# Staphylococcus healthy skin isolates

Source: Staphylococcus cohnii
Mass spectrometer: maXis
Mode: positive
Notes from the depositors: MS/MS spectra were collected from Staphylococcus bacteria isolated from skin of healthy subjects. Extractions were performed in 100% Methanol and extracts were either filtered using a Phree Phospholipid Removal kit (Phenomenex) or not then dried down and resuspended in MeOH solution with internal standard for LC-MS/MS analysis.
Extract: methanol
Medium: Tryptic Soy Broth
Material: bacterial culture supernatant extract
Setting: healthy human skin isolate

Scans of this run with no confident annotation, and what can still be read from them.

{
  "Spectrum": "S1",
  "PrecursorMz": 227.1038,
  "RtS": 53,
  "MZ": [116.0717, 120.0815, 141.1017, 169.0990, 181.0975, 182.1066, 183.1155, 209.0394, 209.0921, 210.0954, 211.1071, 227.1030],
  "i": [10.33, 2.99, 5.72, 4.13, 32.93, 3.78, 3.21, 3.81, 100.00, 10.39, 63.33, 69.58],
  "ion": ["C5H10NO2+ (C5H5NO2 lost)", "", "C7H13N2O+ (C3H2O3 lost)", "", "C9H13N2O2+ (CH2O2 lost)", "", "", "", "C10H13N2O3+ (H2O lost)", "", "", "C10H15N2O4+ precursor"]
}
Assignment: Tentative composition C10H15N2O4+.
Candidates for C10H14N2O4 [M+H]+, with the chance of each: Cyclo(Pro-Glu), O=C(O)CCC1NC(=O)C2CCCN2C1=O: 0.35; something else: 0.65

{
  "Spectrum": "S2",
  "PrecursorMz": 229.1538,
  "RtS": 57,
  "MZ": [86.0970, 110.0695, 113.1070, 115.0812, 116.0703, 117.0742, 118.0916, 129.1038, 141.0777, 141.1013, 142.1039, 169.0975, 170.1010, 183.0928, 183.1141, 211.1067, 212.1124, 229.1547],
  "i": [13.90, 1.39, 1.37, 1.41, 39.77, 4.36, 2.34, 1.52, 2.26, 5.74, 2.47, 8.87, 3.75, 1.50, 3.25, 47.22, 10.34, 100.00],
  "ion": ["C5H12N+ (C6H9NO3 lost)", "", "", "", "C5H10NO2+ (C6H11NO lost)", "", "", "", "", "C7H13N2O+ (C4H8O2 lost)", "", "C8H13N2O2+ (C3H8O lost)", "", "", "C9H15N2O2+ (C2H6O lost)", "", "", "C11H21N2O3+ precursor"]
}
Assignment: C11H21N2O3+; most likely C11H20N2O3 as [M+H]+. No structure assigned.

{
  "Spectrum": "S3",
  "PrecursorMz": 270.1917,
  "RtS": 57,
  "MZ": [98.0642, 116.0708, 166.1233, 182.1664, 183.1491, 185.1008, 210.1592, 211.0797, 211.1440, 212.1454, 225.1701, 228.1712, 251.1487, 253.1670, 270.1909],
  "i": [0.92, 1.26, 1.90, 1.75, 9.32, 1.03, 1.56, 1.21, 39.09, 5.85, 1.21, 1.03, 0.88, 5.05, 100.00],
  "ion": ["", "", "C10H16NO+ (C2H8N4O lost)", "C10H20N3+ (C2H4N2O2 lost)", "C10H19N2O+ (C2H5N3O lost)", "", "", "", "C11H19N2O2+ (CH5N3 lost)", "", "", "", "", "C12H21N4O2+ (NH3 lost)", "C12H24N5O2+ precursor"]
}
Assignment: [M+H]+ of C12H23N5O2; a weak lead is cyclo(L-Leu-Arg), CC(C)CC1NC(=O)C(CCCNC(=N)N)NC1=O or something close to it. Class: Carboxylic acids and derivatives.
Candidates for C12H23N5O2 [M+H]+, with the chance of each: cyclo(L-Leu-Arg), CC(C)CC1NC(=O)C(CCCNC(=N)N)NC1=O: 0.36; CCC(C)C1NC(=O)C(CCCNC(=N)N)NC1=O (in silico): 0.08; something else: 0.56

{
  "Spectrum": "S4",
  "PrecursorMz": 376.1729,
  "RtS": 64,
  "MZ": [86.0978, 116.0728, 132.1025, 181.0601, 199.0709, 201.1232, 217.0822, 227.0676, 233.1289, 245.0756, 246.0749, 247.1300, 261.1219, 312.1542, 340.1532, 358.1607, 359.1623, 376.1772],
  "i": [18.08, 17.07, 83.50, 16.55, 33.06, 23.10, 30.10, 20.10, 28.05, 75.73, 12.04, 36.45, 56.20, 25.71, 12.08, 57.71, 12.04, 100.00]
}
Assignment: Precursor loses H2O to 358.1607, 2 H2O to 340.1532, C5H7NO3 to 247.1300. Low-mass fragments fit 86.0978 C5H12N+.

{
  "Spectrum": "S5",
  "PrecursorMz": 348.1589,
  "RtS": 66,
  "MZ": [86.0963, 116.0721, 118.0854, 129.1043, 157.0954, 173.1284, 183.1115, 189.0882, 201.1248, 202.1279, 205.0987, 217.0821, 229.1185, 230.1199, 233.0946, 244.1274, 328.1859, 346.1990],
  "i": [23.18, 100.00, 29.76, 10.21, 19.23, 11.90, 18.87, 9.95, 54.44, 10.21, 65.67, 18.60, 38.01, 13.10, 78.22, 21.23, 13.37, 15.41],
  "ion": ["C5H12N+", "C5H10NO2+", "C5H12NO2+", "", "C7H13N2O2+ (C7H13NO3S lost)", "C8H17N2O2+ (C6H9NO3S lost)", "C9H15N2O2+ (C5H11NO3S lost)", "C7H13N2O4+ (C7H13NOS lost)", "C9H17N2O3+ (C5H9NO2S lost)", "", "", "C8H13N2O5+ (C6H13NS lost)", "C10H17N2O4+ (C4H9NOS lost)", "", "C9H17N2O3S+ (C5H9NO2 lost)", "C10H18N3O4+ (C4H8OS lost)", "", ""]
}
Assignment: Tentative composition C14H26N3O5S+.
Candidates for C14H25N3O5S [M+H]+, with the chance of each: Thr-Met-Pro, CSCCC(NC(=O)C(N)C(C)O)C(=O)N1CCCC1C(=O)O: 0.14; something else: 0.86

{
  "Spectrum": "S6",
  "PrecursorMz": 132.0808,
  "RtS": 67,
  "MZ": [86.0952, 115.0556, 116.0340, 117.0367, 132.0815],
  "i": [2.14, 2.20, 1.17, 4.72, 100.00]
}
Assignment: Ion formula C9H10N+; adduct and structure open. This scan alone may not settle the call.

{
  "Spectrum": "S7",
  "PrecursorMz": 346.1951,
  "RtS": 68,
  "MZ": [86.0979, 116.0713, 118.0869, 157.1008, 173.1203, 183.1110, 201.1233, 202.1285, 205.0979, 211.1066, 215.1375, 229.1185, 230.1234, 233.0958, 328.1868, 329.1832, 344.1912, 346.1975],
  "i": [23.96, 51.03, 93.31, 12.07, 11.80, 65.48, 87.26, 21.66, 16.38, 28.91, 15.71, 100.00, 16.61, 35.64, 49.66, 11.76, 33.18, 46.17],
  "ion": ["C5H12N+", "C5H10NO2+", "C5H12NO2+", "C12H13+ (C3H15N3O6 lost)", "", "C9H15N2O2+ (C6H13NO4 lost)", "C9H17N2O3+ (C6H11NO3 lost)", "", "", "C10H15N2O3+ (C5H13NO3 lost)", "C10H19N2O3+ (C5H9NO3 lost)", "C10H17N2O4+ (C5H11NO2 lost)", "", "", "C15H26N3O5+ (H2O lost)", "", "", "C15H28N3O6+ precursor"]
}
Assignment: [M+H]+ of C15H27N3O6; a weak lead is Glu-Val-Val, CC(C)C(NC(=O)C(NC(=O)C(N)CCC(=O)O)C(C)C)C(=O)O or something close to it.
Candidates for C15H27N3O6 [M+H]+, with the chance of each: Glu-Val-Val, CC(C)C(NC(=O)C(NC(=O)C(N)CCC(=O)O)C(C)C)C(=O)O: 0.36; something else: 0.64

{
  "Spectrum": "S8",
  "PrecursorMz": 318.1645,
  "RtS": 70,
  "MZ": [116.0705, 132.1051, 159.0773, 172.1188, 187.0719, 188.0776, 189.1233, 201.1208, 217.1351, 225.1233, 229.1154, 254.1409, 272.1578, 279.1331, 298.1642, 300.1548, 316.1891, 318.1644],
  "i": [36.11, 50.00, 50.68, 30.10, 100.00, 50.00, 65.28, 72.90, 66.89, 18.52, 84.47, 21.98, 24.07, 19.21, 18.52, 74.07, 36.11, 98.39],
  "ion": ["C5H10NO2+", "", "C6H11N2O3+ (C7H13NO3 lost)", "", "C7H11N2O4+ (C6H13NO2 lost)", "", "C8H17N2O3+ (C5H7NO3 lost)", "C9H17N2O3+ (C4H7NO3 lost)", "", "C11H17N2O3+ (C2H7NO3 lost)", "C10H17N2O4+ (C3H7NO2 lost)", "", "C12H22N3O4+ (CH2O2 lost)", "", "", "C13H22N3O5+ (H2O lost)", "", "C13H24N3O6+ precursor"]
}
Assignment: Tentative composition C13H24N3O6+. This scan alone may not settle the call.
Candidates for C13H23N3O6 [M+H]+, with the chance of each: Glu-Gly-Ile, CCC(C)C(NC(=O)CNC(=O)C(N)CCC(=O)O)C(=O)O: 0.09; Glu-Gly-Leu, CC(C)CC(NC(=O)CNC(=O)C(N)CCC(=O)O)C(=O)O: 0.03; something else: 0.88

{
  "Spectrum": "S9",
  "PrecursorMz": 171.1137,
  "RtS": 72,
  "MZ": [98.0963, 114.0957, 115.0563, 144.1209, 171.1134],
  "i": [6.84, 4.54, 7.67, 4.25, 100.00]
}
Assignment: Ion formula C8H15N2O2+; adduct and structure open. This scan alone may not settle the call.

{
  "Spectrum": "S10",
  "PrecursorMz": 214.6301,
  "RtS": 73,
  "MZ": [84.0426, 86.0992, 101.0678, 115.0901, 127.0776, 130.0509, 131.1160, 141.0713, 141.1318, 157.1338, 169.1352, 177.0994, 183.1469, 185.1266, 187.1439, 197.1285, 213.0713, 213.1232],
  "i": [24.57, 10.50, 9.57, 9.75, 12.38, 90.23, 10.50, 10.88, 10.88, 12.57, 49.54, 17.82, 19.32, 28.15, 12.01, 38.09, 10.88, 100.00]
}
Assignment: Unknown.

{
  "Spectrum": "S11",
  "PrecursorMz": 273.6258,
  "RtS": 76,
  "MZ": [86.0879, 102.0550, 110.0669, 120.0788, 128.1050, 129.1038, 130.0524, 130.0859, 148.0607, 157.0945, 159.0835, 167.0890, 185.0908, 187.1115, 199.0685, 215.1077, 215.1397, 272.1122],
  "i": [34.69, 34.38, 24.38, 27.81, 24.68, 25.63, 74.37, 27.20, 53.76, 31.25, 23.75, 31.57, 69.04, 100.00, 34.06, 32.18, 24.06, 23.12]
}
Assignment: Unknown.

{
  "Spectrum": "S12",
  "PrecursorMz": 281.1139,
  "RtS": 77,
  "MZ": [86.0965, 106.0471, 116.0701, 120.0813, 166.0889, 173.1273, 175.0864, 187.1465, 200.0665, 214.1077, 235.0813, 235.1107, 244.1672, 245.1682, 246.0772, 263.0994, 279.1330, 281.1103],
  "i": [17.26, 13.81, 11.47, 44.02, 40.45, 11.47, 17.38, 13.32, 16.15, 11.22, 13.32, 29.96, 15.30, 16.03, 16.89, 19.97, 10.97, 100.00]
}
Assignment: [M+H]+ of C13H16N2O5; a weak lead is Asp-Phe, NC(CC(=O)O)C(=O)NC(Cc1ccccc1)C(=O)O or something close to it.

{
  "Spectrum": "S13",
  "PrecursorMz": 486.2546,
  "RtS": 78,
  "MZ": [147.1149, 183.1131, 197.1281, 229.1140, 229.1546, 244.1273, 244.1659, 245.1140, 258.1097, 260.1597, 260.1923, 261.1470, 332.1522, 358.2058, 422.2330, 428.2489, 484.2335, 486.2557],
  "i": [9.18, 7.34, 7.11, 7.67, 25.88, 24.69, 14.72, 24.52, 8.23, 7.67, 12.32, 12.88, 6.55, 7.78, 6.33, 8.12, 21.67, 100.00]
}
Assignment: No confident match or formula.

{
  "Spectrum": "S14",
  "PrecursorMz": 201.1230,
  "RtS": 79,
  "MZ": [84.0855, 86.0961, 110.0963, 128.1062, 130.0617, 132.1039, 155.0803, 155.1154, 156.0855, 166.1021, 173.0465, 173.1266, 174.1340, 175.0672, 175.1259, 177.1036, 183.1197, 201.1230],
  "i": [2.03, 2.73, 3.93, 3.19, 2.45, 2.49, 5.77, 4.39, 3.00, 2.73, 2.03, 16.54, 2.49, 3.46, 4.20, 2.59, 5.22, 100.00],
  "ion": ["", "C5H12N+ (C4H5NO3 lost)", "C7H12N+ (C2H5NO3 lost)", "C7H14NO+ (C2H3NO2 lost)", "", "", "C7H11N2O2+ (C2H6O lost)", "", "", "", "", "C8H17N2O2+ (CO lost)", "", "", "", "", "", "C9H17N2O3+ precursor"]
}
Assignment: Tentative composition C9H17N2O3+.

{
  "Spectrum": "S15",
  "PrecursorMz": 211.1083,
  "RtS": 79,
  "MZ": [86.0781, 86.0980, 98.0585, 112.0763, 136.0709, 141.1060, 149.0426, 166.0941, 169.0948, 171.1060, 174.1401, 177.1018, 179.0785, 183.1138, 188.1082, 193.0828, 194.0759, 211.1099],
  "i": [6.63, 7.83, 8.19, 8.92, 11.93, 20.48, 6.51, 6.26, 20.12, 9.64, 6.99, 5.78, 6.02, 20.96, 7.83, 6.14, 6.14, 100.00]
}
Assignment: Tentative composition C10H15N2O3+. This scan alone may not settle the call.

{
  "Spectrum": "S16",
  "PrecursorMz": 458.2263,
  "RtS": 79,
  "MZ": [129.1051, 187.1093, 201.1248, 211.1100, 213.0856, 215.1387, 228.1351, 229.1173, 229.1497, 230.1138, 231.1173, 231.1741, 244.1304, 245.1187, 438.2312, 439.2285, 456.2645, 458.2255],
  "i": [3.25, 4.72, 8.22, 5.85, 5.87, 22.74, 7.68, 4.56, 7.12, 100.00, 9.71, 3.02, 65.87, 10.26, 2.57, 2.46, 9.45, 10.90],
  "ion": ["", "", "", "", "C9H13N2O4+", "C10H19N2O3+", "C10H18N3O3+", "C10H17N2O4+", "", "C9H16N3O4+", "", "", "", "C15H17O3+", "", "", "", "C19H32N5O8+ precursor"]
}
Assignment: C19H32N5O8+; most likely C19H31N5O8 as [M+H]+. No structure assigned.
Candidates for C19H31N5O8 [M+H]+, with the chance of each: CC(C)C(NC(=O)C(N)CCC(=O)O)C(=O)N1CCCC1C(=O)NC(CC(N)=O)C(=O)O (in silico): 0.16; something else: 0.84

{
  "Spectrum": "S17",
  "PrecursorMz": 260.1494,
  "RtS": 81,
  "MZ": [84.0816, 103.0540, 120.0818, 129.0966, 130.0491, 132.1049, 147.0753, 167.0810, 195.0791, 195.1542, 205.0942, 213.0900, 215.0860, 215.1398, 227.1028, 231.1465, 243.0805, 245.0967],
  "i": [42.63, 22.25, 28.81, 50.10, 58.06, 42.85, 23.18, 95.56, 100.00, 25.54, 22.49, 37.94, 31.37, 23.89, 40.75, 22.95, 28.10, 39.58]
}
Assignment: Tentative composition C12H22NO5+. This scan alone may not settle the call. Some main peaks are unassigned, so the spectrum may be mixed.

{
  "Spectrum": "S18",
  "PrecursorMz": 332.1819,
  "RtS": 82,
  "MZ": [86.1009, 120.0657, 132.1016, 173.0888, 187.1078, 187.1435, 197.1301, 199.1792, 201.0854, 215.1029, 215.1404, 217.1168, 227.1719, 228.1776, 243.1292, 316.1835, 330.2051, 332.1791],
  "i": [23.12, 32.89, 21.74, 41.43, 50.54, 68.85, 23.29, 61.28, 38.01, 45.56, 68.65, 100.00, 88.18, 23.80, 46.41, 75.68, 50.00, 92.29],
  "ion": ["", "C4H10NO3+", "C6H14NO2+", "", "C8H15N2O3+ (C6H11NO3 lost)", "C9H19N2O2+ (C5H7NO4 lost)", "C10H17N2O2+ (C4H9NO4 lost)", "C11H23N2O+ (C3H3NO5 lost)", "C8H13N2O4+ (C6H13NO2 lost)", "C9H15N2O4+ (C5H11NO2 lost)", "C10H19N2O3+ (C4H7NO3 lost)", "C9H17N2O4+ (C5H9NO2 lost)", "", "", "", "", "", "C14H26N3O6+ precursor"]
}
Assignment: Tentative composition C14H26N3O6+. This spectrum alone may not be enough to confirm it.

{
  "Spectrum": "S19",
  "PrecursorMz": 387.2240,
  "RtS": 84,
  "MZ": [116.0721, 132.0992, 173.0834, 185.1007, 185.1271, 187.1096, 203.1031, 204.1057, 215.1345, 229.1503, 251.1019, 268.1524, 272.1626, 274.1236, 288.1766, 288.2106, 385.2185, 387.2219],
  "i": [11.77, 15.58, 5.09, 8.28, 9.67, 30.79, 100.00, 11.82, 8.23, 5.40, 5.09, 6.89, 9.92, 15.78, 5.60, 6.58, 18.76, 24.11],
  "ion": ["C5H10NO2+", "", "", "", "C9H17N2O2+", "", "C8H15N2O4+ (C9H16N2O2 lost)", "", "", "", "", "", "", "", "", "", "", ""]
}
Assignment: C17H31N4O6+; most likely C17H30N4O6 as [M+H]+. No structure assigned. Class: Polypeptides. This scan alone may not settle the call.

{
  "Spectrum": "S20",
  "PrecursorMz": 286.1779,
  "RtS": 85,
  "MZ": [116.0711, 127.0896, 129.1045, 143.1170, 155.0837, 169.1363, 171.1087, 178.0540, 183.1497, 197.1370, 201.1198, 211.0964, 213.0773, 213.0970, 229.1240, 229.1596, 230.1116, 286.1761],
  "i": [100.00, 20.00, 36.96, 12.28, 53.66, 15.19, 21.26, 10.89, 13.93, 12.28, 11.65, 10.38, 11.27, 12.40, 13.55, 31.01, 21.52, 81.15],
  "ion": ["C5H10NO2+ (C8H14N2O2 lost)", "", "", "C7H15N2O+ (C6H9NO3 lost)", "C12H11+ (CH13N3O4 lost)", "", "", "", "C10H19N2O+ (C3H5NO3 lost)", "", "", "C11H15O4+ (C2H9N3 lost)", "", "", "", "", "C9H16N3O4+ (C4H8 lost)", "C13H24N3O4+ precursor"]
}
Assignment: C13H24N3O4+; most likely C13H23N3O4 as [M+H]+. No structure assigned. This scan alone may not settle the call.
Candidates for C13H23N3O4 [M+H]+, with the chance of each: Gly-Pro-Ile, CCC(C)C(NC(=O)C1CCCN1C(=O)CN)C(=O)O: 0.25; Gly-Pro-Leu, CC(C)CC(NC(=O)C1CCCN1C(=O)CN)C(=O)O: 0.16; something else: 0.59

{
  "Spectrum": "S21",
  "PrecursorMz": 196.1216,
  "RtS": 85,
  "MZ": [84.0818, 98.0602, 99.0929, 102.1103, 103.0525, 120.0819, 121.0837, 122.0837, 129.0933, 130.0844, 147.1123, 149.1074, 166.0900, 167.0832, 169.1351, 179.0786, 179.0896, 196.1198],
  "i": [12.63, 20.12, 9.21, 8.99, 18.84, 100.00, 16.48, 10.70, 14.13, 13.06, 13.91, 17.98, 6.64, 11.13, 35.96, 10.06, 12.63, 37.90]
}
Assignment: Low-mass fragments fit 99.0929 C5H11N2+.

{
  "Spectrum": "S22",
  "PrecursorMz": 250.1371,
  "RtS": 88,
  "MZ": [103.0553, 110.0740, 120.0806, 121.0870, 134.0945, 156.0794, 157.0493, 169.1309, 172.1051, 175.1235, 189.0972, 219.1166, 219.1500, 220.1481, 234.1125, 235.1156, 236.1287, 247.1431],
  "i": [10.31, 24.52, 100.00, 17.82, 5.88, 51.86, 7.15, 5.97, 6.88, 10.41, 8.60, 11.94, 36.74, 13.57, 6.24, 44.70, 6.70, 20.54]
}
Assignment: Candidate ion formulas, none certain: C13H20N3S+ 0.13.

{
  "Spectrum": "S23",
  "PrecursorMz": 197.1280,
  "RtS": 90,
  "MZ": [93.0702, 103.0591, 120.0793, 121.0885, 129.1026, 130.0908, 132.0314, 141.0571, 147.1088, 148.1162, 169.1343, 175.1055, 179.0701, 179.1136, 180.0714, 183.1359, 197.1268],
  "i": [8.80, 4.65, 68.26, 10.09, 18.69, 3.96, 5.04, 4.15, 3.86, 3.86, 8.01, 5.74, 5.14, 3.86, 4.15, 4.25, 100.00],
  "ion": ["C7H9+ (C3H8N2O2 lost)", "", "C8H10N+ (C2H7NO2 lost)", "", "C6H13N2O+ (C4H4O lost)", "", "", "", "", "", "C9H17N2O+ (CO lost)", "", "", "", "", "", "C10H17N2O2+ precursor"]
}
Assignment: Tentative composition C10H17N2O2+.

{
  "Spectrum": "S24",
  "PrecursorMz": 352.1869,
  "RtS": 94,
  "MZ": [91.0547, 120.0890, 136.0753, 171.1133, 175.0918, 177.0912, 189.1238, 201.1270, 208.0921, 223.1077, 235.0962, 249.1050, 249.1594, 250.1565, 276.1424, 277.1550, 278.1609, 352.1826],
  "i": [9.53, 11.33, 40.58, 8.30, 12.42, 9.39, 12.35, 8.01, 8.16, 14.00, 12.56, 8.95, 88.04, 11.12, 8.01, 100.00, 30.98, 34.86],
  "ion": ["C7H7+", "", "C8H10NO+", "C8H15N2O2+ (C9H11NO3 lost)", "", "C11H13O2+ (C6H13N3O3 lost)", "C8H17N2O3+ (C9H9NO2 lost)", "C14H17O+ (C3H9N3O4 lost)", "C6H14N3O5+ (C11H12 lost)", "C11H15N2O3+ (C6H11NO2 lost)", "C13H15O4+ (C4H11N3O lost)", "", "C14H21N2O2+ (C3H5NO3 lost)", "C13H20N3O2+ (C4H6O3 lost)", "", "C15H21N2O3+ (C2H5NO2 lost)", "", "C17H26N3O5+ precursor"]
}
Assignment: C17H26N3O5+; most likely C17H25N3O5 as [M+H]+. No structure assigned. This scan alone may not settle the call.
Candidates for C17H25N3O5 [M+H]+, with the chance of each: Tyr-Leu-Gly, CC(C)CC(NC(=O)C(N)Cc1ccc(O)cc1)C(=O)NCC(=O)O: 0.13; Tyr-Ile-Gly, CCC(C)C(NC(=O)C(N)Cc1ccc(O)cc1)C(=O)NCC(=O)O: 0.05; something else: 0.82

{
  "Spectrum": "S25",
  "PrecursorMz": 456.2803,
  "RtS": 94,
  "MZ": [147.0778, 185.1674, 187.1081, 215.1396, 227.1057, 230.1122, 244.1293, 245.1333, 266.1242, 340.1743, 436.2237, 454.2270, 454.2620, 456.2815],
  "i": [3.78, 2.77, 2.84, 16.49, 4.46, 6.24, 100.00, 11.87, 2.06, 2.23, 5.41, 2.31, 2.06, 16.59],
  "ion": ["", "", "", "C10H19N2O3+", "C15H15O2+", "C9H16N3O4+", "C10H18N3O4+", "", "", "", "", "", "", "C21H38N5O6+ precursor"]
}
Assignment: C21H38N5O6+; most likely C21H37N5O6 as [M+H]+. No structure assigned.
Candidates for C21H37N5O6 [M+H]+, with the chance of each: CCC(C)C(N)C(=O)NC(C(=O)N1CCCC1C(=O)NC(CCC(N)=O)C(=O)O)C(C)C (in silico): 0.06; CC(C)CC(N)C(=O)NC(C(=O)N1CCCC1C(=O)NC(CCC(N)=O)C(=O)O)C(C)C (in silico): 0.04; something else: 0.90
